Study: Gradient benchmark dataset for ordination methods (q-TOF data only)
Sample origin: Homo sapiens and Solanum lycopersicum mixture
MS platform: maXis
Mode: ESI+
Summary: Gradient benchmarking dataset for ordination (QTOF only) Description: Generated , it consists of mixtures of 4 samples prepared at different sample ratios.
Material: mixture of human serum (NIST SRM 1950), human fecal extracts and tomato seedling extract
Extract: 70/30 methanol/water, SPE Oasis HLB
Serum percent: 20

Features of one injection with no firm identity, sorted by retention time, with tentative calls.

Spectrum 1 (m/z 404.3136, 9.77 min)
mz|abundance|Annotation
107.050|4|C7H7O+
120.079|100|C8H10N+
121.081|15|
166.087|30|C9H12NO2+
321.271|5|
Call: [M+H]+ of C25H41NO3; probably Phe-C16:0, CCCCCCCCCCCCCCCC(=O)NC(Cc1ccccc1)C(=O)O or a near isomer. Class: Carboxylic acids and derivatives.
Chance of each structure for C25H41NO3 [M+H]+: Phe-C16:0, CCCCCCCCCCCCCCCC(=O)NC(Cc1ccccc1)C(=O)O, p=0.79; not listed, p=0.21

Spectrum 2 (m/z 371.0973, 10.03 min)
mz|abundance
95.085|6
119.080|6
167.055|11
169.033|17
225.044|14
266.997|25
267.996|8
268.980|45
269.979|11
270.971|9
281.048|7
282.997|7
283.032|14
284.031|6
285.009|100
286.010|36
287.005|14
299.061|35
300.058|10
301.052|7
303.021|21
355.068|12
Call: Likely siloxane background ion.

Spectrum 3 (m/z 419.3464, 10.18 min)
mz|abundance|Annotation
136.050|8|
137.059|100|C8H9O2+
138.064|16|
149.097|4|C10H13O+
161.131|4|C12H17+
163.075|16|C10H11O2+
177.090|93|C11H13O2+
178.094|10|
191.107|30|C12H15O2+
255.210|5|
273.220|6|C19H29O+ (loss of C8H18O2)
400.331|5|
Call: Tentatively Cc1cc(O)cc2c1OC(C)(CCCC(C)CCCC(C)CCCC(C)CO)CC2 or a related isomer (C27H46O3, [M+H]+). Class: Prenol lipids.
Chance of each structure for C27H46O3 [M+H]+: Cc1cc(O)cc2c1OC(C)(CCCC(C)CCCC(C)CCCC(C)CO)CC2, p=0.30; not listed, p=0.70

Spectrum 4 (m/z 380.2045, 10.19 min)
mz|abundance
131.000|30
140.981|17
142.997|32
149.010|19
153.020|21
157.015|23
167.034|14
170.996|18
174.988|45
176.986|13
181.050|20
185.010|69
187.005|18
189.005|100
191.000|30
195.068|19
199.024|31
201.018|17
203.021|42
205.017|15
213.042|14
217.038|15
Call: Likely metal adduct ion.

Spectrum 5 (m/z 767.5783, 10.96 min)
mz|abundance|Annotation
184.072|6|
195.137|5|C12H19O2+
221.154|5|C14H21O2+
339.268|11|C24H35O+
357.278|100|C24H37O2+
358.281|25|
Call: Tentatively CC(CCC(=O)OC1CCC2(C)C(CCC3C2CC(O)C2(C)C(C(C)CCC(=O)O)CCC32)C1)C1CCC2C3CCC4CC(O)CCC4(C)C3CC(O)C12C or a related isomer (C48H78O7, [M+H]+). Class: Steroids and steroid derivatives.
Chance of each structure for C48H78O7 [M+H]+: CC(CCC(=O)OC1CCC2(C)C(C1)CC(O)C1C2CCC2(C)C(C(C)CCC(=O)O)CCC12)C1CCC2C3C(O)CC4CC(O)CCC4(C)C3CCC12C, p=0.12; CC(CCC(=O)OC1CCC2(C)C(CCC3C2CC(O)C2(C)C(C(C)CCC(=O)O)CCC32)C1)C1CCC2C3CCC4CC(O)CCC4(C)C3CC(O)C12C, p=0.08; CC(CCC(=O)O)C1CCC2C3C(O)CC4CC(OC(=O)CCC(C)C5CCC6C7CCC8CC(O)CCC8(C)C7CC(O)C56C)CCC4(C)C3CCC12C, p=0.03; CC(CCC(=O)OC1CCC2(C)C(C1)CC(O)C1C2CCC2(C)C(C(C)CCC(=O)O)CCC12)C1CCC2C3CC(O)C4CC(O)CCC4(C)C3CCC12C, p=0.03; CC(CCC(=O)OC1CC2CC(O)CCC2(C)C2CCC3(C)C(C(C)CCC(=O)O)CCC3C12)C1CCC2C3C(O)CC4CC(O)CCC4(C)C3CCC12C, p=0.03; not listed, p=0.71

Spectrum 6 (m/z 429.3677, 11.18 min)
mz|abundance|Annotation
137.095|8|C9H13O+
151.076|14|C9H11O2+
165.090|100|C10H13O2+
166.094|12|
179.104|5|C11H15O2+
191.106|9|C12H15O2+
205.119|6|C13H17O2+
Call: Likely formula C29H48O2 ([M+H]+, ion C29H49O2+). Class: Prenol lipids.
Chance of each structure for C29H48O2 [M+H]+: Cc1c(C)c2c(c(C)c1O)CCC(C)(C=CCC(C)CCCC(C)CCCC(C)C)O2, p=0.19; Cc1c(C)c2c(c(C)c1O)CCC(C)(CCCC(C)CCCC(C)CCC1CC1C)O2, p=0.05; C=C(C)C(CCC(C)CCCC(C)C)CCC1(C)CCc2c(C)c(O)c(C)c(C)c2O1, p=0.04; CCCCCCCCCCCCCC=CCC1(C)CCc2c(C)c(O)c(C)c(C)c2O1, p=0.03; not listed, p=0.69

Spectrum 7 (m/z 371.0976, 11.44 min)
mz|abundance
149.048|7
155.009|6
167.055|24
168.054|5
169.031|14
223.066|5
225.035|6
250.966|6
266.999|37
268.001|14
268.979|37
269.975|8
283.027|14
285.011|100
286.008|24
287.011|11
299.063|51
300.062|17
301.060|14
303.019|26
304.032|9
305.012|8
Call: Likely siloxane background ion.

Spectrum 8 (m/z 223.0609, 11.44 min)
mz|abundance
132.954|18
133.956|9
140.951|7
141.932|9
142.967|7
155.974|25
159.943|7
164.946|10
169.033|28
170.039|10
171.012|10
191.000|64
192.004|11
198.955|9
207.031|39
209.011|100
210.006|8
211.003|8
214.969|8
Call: Composition C11H11O5+; not identified further. Possibly formed in the source. Much of the strong signal is not assigned to this ion.

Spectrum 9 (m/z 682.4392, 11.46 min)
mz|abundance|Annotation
95.084|22|C7H11+
107.084|22|C8H11+
109.101|52|C8H13+
119.085|20|C9H11+
135.117|21|C10H15+
138.053|52|C7H8NO2+
187.148|37|C14H19+
189.163|93|C14H21+
201.161|52|C15H21+
203.178|100|C15H23+
213.162|19|C16H21+
215.179|29|C16H23+
227.181|24|C17H23+
231.173|28|C16H23O+
241.195|20|C18H25+
405.349|81|C30H45+
406.351|21|
423.360|26|C30H47O+
527.390|44|C37H51O2+ (loss of C7H9NO3)
528.391|30|
538.515|26|
571.474|22|
Call: Tentatively 7-Epizucchini factor A, CC1(COC(=O)c2ccccc2)CCC2(C)CCC3(C)C4=C(CCC3(C)C2C1)C1(C)CCC(OC(=O)c2ccc(N)cc2)C(C)(C)C1CC4O or a related isomer (C44H59NO5, [M+H]+).
Chance of each structure for C44H59NO5 [M+H]+: 7-Epizucchini factor A, CC1(COC(=O)c2ccccc2)CCC2(C)CCC3(C)C4=C(CCC3(C)C2C1)C1(C)CCC(OC(=O)c2ccc(N)cc2)C(C)(C)C1CC4O, p=0.27; not listed, p=0.73

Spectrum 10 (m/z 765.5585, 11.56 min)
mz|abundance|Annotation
184.072|5|
195.138|6|C12H19O2+
215.182|5|
221.151|6|C14H21O2+
247.172|5|
337.253|9|
339.266|5|C24H35O+
355.261|29|C24H35O2+
356.263|6|
357.279|100|C24H37O2+
358.284|20|
373.273|5|C24H37O3+
Call: Tentative composition C48H77O7+.

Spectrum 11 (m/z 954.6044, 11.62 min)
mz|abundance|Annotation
95.085|6|C7H11+
149.133|6|C11H17+
161.128|6|
173.030|4|
173.131|5|C13H17+
189.157|4|
199.142|5|
241.196|6|C18H25+
243.216|5|
261.223|15|
262.226|8|
295.148|4|C23H19+
333.248|7|
335.258|100|C21H35O3+
336.254|12|C20H34NO3+
337.275|12|
595.485|11|
596.491|4|
613.493|10|
614.482|8|C35H69NO5P+
681.342|9|
797.529|5|
Call: Likely the lipid PI 42:7 (C51H85O13P, [M+NH4]+).

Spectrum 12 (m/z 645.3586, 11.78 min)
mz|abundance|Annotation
123.121|5|
209.074|6|
257.152|4|C17H21O2+
282.279|100|C18H36NO+
283.280|17|
286.026|28|
318.048|16|C16H13ClNO4+
346.086|4|
364.094|6|C18H19ClNO5+
366.091|8|
Call: Likely formula C36H53ClN2O6 ([M+H]+, ion C36H54ClN2O6+).
Chance of each structure for C36H53ClN2O6 [M+H]+: CCCCCCCCCCCCCCCC(=O)NCCOCc1nc(C)c(C(=O)OC)c(-c2ccccc2Cl)c1C(=O)OCC (in silico), p=0.23; not listed, p=0.77

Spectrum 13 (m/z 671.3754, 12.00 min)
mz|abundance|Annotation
286.027|15|
288.025|5|
308.295|100|C20H38NO+
309.298|21|
318.054|13|
346.084|7|
364.095|9|
671.384|11|C38H56ClN2O6+ (precursor)
Call: Tentative composition C38H56ClN2O6+.
Chance of each structure for C38H55ClN2O6 [M+H]+: CCCCCCCCC=CCCCCCCCC(=O)NCCOCc1nc(C)c(C(=O)OC)c(-c2ccccc2Cl)c1C(=O)OCC (in silico), p=0.21; not listed, p=0.79

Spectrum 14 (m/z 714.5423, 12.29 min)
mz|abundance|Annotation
233.226|4|C17H29+
245.228|5|C18H29+
250.252|10|C17H32N+
262.252|100|C18H32N+
263.255|19|
280.263|11|C18H34NO+
504.477|4|C33H62NO2+
516.476|14|C34H62NO2+ (loss of C6H14O7)
517.480|5|
534.487|8|C34H64NO3+ (loss of C6H12O6)
Call: Likely formula C40H75NO9 ([M+H]+, ion C40H76NO9+). Class: Sphingolipids.

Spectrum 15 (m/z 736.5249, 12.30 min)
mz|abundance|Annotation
79.053|1|C6H7+
184.074|2|
264.262|1|
282.280|1|C18H36NO+
320.259|1|C20H34NO2+
482.306|1|
483.319|1|C27H48O5P+
493.308|1|
554.520|1|
736.532|100|C42H75NO7P+ (precursor)
Call: Tentative composition C42H75NO7P+. This scan alone may not settle the call.

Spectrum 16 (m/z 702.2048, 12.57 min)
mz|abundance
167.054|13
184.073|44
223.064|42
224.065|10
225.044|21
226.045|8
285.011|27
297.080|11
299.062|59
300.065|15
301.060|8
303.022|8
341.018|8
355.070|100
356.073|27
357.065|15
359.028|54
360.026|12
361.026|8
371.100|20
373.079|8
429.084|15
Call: Likely siloxane background ion.

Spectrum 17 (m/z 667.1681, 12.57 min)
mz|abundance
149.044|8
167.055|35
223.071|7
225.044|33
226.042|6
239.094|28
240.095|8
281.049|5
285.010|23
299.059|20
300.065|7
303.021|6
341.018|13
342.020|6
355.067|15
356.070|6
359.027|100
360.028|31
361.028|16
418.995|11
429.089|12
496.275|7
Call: Likely siloxane background ion.

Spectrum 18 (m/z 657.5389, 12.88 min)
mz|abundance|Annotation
133.100|4|C10H13+
135.116|6|C10H15+
147.119|5|
149.134|9|
153.127|5|C10H17O+
163.142|6|
175.143|5|
195.136|6|C12H19O2+
201.163|7|C15H21+
207.141|5|
215.180|14|C16H23+
247.167|9|C16H23O2+
247.241|5|C18H31+
249.183|5|C16H25O2+
261.185|9|C17H25O2+
265.257|5|
283.267|4|
321.259|4|
357.279|100|C24H37O2+
358.279|19|
Call: Likely formula C42H72O5 ([M+H]+, ion C42H73O5+). Class: Steroids and steroid derivatives.
Chance of each structure for C42H72O5 [M+H]+: CCCCCCCCC=CCCCCCCCC(=O)OC1CCC2(C)C(CCC3C2CC(O)C2(C)C(C(C)CCC(=O)O)CCC32)C1, p=0.30; CCCCCCCCC=CCCCCCCCC(=O)OC1CCC2(C)C(C1)CC(O)C1C2CCC2(C)C(C(C)CCC(=O)O)CCC12 (in silico), p=0.07; not listed, p=0.63

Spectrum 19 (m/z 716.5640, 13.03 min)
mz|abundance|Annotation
184.074|9|C12H10NO+
252.266|20|C17H34N+
264.268|100|C18H34N+
265.272|20|
272.256|6|C16H34NO2+
282.281|21|C18H36NO+
497.268|4|
518.496|13|
520.504|4|C34H66NO2+ (loss of C6H12O7)
536.507|8|
537.508|6|
573.496|5|
595.472|4|C32H67O9+ (loss of C8H11N)
698.561|6|C40H76NO8+ (loss of H2O)
Call: A weak lead: HexCer 34:1;O3, C40H77NO9, [M+H]+. This scan alone may not settle the call.

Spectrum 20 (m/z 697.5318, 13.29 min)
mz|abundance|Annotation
95.083|2|
109.096|3|
119.085|2|C9H11+
135.114|5|
137.131|2|
145.028|2|C9H5O2+
147.114|4|
183.041|2|
215.183|2|
239.238|3|C16H31O+
243.200|2|
313.276|4|
323.255|17|
324.251|2|
333.239|2|
397.268|4|C24H38NaO3+
401.261|4|C23H38NaO4+
414.309|3|
415.304|3|
573.490|16|C37H65O4+ (loss of C5H9NaO2)
695.521|3|
697.538|100|C42H74NaO6+ (precursor)
Call: Likely formula C42H74O6 ([M+Na]+, ion C42H74NaO6+). Class: Steroids and steroid derivatives. Another ion of the same compound would help confirm this.

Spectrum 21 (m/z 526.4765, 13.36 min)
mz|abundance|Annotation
224.238|43|C15H30N+
236.237|100|C16H30N+
237.237|26|
254.251|10|
255.251|7|
Call: Tentative composition C32H64NO4+.

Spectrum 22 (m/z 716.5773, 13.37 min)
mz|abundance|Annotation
121.098|7|
135.116|7|C10H15+
147.115|8|C11H15+
149.132|12|C11H17+
158.082|8|C7H12NO3+
159.119|8|
161.127|7|
163.146|8|C12H19+
172.096|7|C8H14NO3+
177.125|11|C12H17O+
177.161|9|C13H21+
205.161|6|
227.177|8|C17H23+
254.175|6|C14H24NO3+
265.252|7|C18H33O+
323.273|44|C24H35+
324.275|9|
341.284|55|C24H37O+
342.288|24|
357.280|13|C24H37O2+
416.316|100|C26H42NO3+
417.319|29|
Call: Likely formula C44H77NO6 ([M+H]+, ion C44H78NO6+).
Chance of each structure for C44H77NO6 [M+H]+: CCCCCCC(O)CCCCCCCCCCC(=O)OC1CCC2(C)C(CCC3C2CCC2(C)C(C(C)CCC(=O)NCC(=O)O)CCC32)C1 (in silico), p=0.17; not listed, p=0.83
